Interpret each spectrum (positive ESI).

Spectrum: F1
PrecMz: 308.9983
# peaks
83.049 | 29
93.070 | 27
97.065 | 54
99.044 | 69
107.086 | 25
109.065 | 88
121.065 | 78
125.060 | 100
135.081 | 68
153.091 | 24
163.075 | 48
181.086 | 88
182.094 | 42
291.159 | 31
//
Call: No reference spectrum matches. No confident formula. Fragments with one fitting formula: 107.086 C8H11+, 99.044 C5H7O2+, 97.065 C6H9O+, 93.070 C7H9+, 83.049 C5H7O+. Eluted at 460 s.

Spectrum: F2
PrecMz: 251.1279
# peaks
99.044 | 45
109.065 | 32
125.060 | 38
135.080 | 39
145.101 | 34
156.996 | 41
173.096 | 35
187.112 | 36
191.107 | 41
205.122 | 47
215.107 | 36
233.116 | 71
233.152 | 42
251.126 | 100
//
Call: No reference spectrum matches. No confident formula. Precursor loses 2 H2O to 215.107, CH2O2 to 205.122, C2H4O2 to 191.107, CH2O2 + H2O to 187.112. Fragments with one fitting formula: 145.101 C11H13+, 125.060 C7H9O2+, 109.065 C7H9O+, 99.044 C5H7O2+. Eluted at 339 s.

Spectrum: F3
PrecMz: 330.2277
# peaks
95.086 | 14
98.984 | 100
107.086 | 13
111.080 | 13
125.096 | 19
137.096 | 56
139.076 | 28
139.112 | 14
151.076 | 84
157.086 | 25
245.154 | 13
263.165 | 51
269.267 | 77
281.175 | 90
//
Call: Tentative composition C17H32NO5+. Confidence 0.57. Eluted at 573 s.
Peak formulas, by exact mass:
- 281.175 C16H25O4+
- 263.165 C16H23O3+
- 245.154 C16H21O2+
- 157.086 C8H13O3+
- 151.076 C9H11O2+
- 139.112 C9H15O+
- 139.076 C8H11O2+
- 137.096 C9H13O+
- 125.096 C8H13O+
- 111.080 C7H11O+
- 107.086 C8H11+
- 95.086 C7H11+

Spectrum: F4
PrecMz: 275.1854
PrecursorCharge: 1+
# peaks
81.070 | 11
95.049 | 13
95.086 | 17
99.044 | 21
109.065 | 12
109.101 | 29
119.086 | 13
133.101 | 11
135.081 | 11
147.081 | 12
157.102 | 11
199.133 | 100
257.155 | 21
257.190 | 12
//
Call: Likely formula C14H26O5 ([M+H]+, ion C14H27O5+). Confidence 0.84. Eluted at 563 s.
Peak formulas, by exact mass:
- 199.133 C11H19O3+
- 157.102 C12H13+
- 147.081 C10H11O+
- 119.086 C9H11+
- 109.101 C8H13+
- 109.065 C7H9O+
- 99.044 C5H7O2+
- 95.086 C7H11+
- 95.049 C6H7O+
- 81.070 C6H9+

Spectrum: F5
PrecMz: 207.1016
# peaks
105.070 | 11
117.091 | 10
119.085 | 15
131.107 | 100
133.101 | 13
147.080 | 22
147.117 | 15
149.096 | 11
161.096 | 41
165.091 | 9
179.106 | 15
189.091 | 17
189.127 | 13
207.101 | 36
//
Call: Ion formula C12H15O3+; adduct and structure open. Confidence 1.00. Eluted at 287 s.
Peak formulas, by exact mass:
- 207.101 C12H15O3+ precursor
- 189.091 C12H13O2+
- 179.106 C11H15O2+
- 165.091 C10H13O2+
- 161.096 C11H13O+
- 147.080 C10H11O+
- 119.085 C9H11+
- 105.070 C8H9+

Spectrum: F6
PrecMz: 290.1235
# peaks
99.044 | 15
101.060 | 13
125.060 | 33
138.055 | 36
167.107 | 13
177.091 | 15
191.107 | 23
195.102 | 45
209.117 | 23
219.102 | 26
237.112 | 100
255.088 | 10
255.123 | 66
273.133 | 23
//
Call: Ion formula C12H20NO7+; adduct and structure open. This scan alone may not settle the call. Eluted at 163 s.

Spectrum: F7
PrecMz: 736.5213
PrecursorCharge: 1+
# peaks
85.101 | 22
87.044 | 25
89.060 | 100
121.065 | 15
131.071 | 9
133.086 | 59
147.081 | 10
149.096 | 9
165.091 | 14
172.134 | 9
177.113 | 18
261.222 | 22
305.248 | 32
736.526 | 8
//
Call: Likely formula C38H70O12 ([M+NH4]+, ion C38H74NO12+). Confidence 0.79. Eluted at 651 s.
Peak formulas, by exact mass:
- 736.526 C38H74NO12+ precursor
- 305.248 C20H33O2+
- 261.222 C18H29O+
- 177.113 C8H17O4+
- 172.134 C9H18NO2+
- 165.091 C10H13O2+
- 147.081 C10H11O+
- 131.071 C6H11O3+
- 121.065 C8H9O+
- 89.060 C4H9O2+
- 87.044 C4H7O2+
- 85.101 C6H13+
Possible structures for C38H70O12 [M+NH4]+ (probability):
- CCCCCCCCCCc1ccc(OCCOCCOCCOCCOCCOCCOCCOCCOCCOCCOCCO)cc1 (in silico): 12%
- none of these: 88%

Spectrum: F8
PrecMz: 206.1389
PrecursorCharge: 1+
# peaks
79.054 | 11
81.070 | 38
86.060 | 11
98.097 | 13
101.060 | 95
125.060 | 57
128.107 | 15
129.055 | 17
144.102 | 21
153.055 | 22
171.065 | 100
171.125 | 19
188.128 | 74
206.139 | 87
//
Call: Likely formula C9H19NO4 ([M+H]+, ion C9H20NO4+). This scan alone may not settle the call. Confidence 0.77. Eluted at 54 s.
Peak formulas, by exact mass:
- 206.139 C9H20NO4+ precursor
- 188.128 C9H18NO3+
- 144.102 C7H14NO2+
- 129.055 C6H9O3+
- 128.107 C7H14NO+
- 125.060 C7H9O2+
- 101.060 C5H9O2+
- 98.097 C6H12N+
- 86.060 C4H8NO+
- 81.070 C6H9+
- 79.054 C6H7+
Possible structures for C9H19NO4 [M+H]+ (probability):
- CC(C)CC(NC(C)C(O)O)C(=O)O: 13%
- Dexpanthenol, CC(C)(CO)C(O)C(=O)NCCCO: 9%
- CCC(C)C(NC(C)C(O)O)C(=O)O: 6%
- none of these: 72%

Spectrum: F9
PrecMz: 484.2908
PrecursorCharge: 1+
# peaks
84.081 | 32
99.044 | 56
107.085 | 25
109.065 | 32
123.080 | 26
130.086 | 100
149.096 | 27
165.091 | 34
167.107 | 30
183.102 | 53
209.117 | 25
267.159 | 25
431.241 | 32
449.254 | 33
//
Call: Tentative composition C25H42NO8+. Confidence 0.82. Eluted at 517 s.
Peak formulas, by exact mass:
- 449.254 C25H37O7+
- 267.159 C15H23O4+
- 209.117 C12H17O3+
- 183.102 C10H15O3+
- 167.107 C10H15O2+
- 165.091 C10H13O2+
- 130.086 C6H12NO2+
- 109.065 C7H9O+
- 107.085 C8H11+
- 99.044 C5H7O2+
- 84.081 C5H10N+

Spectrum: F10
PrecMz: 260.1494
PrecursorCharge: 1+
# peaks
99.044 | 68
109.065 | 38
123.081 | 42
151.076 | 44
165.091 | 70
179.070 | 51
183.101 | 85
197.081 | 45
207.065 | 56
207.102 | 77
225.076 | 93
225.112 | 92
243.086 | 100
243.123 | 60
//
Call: Ion formula C12H22NO5+; adduct and structure open. Confidence 0.98. Eluted at 72 s.
Peak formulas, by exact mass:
- 243.123 C12H19O5+
- 225.112 C12H17O4+
- 207.102 C12H15O3+
- 197.081 C10H13O4+
- 183.101 C10H15O3+
- 179.070 C10H11O3+
- 165.091 C10H13O2+
- 151.076 C9H11O2+
- 109.065 C7H9O+
- 99.044 C5H7O2+

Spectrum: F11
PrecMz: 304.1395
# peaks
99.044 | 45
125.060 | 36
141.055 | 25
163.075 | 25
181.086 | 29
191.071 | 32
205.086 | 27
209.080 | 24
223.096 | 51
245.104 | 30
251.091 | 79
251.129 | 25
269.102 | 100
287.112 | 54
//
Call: Tentative composition C13H22NO7+. Confidence 0.85. Eluted at 47 s.
Peak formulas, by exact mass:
- 287.112 C13H19O7+
- 269.102 C13H17O6+
- 251.091 C13H15O5+
- 223.096 C12H15O4+
- 209.080 C11H13O4+
- 205.086 C12H13O3+
- 191.071 C11H11O3+
- 181.086 C10H13O3+
- 163.075 C10H11O2+
- 141.055 C7H9O3+
- 125.060 C7H9O2+
- 99.044 C5H7O2+

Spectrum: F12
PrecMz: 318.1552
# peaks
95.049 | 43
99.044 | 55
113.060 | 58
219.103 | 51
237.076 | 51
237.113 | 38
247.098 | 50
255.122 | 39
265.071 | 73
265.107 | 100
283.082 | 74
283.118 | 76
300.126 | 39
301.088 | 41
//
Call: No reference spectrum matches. No confident formula. Precursor loses H2O + NH3 to 283.118. Fragments with one fitting formula: 113.060 C6H9O2+, 99.044 C5H7O2+, 95.049 C6H7O+. Eluted at 47 s.

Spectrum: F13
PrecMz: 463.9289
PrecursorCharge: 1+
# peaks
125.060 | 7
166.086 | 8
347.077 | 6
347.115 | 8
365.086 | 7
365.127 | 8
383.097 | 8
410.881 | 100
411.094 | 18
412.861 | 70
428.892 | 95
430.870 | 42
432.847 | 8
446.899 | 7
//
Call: Likely inorganic or metal-containing ion. Confidence 0.80. Eluted at 84 s.

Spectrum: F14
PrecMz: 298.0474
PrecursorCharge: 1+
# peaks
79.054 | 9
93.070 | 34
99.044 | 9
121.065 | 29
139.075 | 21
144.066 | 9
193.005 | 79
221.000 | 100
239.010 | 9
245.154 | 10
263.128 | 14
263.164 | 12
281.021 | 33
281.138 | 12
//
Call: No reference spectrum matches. Ranked ion formulas (unconfirmed): C13H13ClNO5+, score 0.42. Precursor loses NH3 to 281.021. Fragments with one fitting formula: 144.066 C6H10NO3+, 139.075 C8H11O2+, 121.065 C8H9O+, 99.044 C5H7O2+, 93.070 C7H9+, 79.054 C6H7+. Eluted at 417 s.

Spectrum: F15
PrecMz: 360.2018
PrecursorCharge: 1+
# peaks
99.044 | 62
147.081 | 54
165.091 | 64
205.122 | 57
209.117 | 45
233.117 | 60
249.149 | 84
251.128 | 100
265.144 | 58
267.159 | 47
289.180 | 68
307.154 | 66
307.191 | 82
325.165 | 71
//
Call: Tentative composition C17H30NO7+. Confidence 0.69. Eluted at 312 s.
Peak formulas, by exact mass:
- 325.165 C17H25O6+
- 307.154 C17H23O5+
- 267.159 C15H23O4+
- 265.144 C15H21O4+
- 251.128 C14H19O4+
- 249.149 C15H21O3+
- 233.117 C14H17O3+
- 209.117 C12H17O3+
- 165.091 C10H13O2+
- 147.081 C10H11O+
- 99.044 C5H7O2+

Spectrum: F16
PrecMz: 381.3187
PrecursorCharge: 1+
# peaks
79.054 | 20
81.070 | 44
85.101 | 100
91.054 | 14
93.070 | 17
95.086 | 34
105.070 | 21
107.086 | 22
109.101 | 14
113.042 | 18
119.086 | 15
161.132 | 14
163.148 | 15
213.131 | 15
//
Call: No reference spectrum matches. Ranked ion formulas (unconfirmed): C24H45OS+, score 0.44. Fragments with one fitting formula: 161.132 C12H17+, 119.086 C9H11+, 109.101 C8H13+, 107.086 C8H11+, 105.070 C8H9+, 95.086 C7H11+, 93.070 C7H9+, 91.054 C7H7+, 85.101 C6H13+, 81.070 C6H9+, 79.054 C6H7+. Eluted at 708 s.

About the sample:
Source given for the study: environmental samples
MS platform: Q Exactive
Study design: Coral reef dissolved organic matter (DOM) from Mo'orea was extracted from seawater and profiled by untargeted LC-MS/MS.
Material: seawater DOM (PPL extract)
Setting: coral reef, Mo'orea
Method: Q Exactive LC-MS/MS, PPL extract
Title: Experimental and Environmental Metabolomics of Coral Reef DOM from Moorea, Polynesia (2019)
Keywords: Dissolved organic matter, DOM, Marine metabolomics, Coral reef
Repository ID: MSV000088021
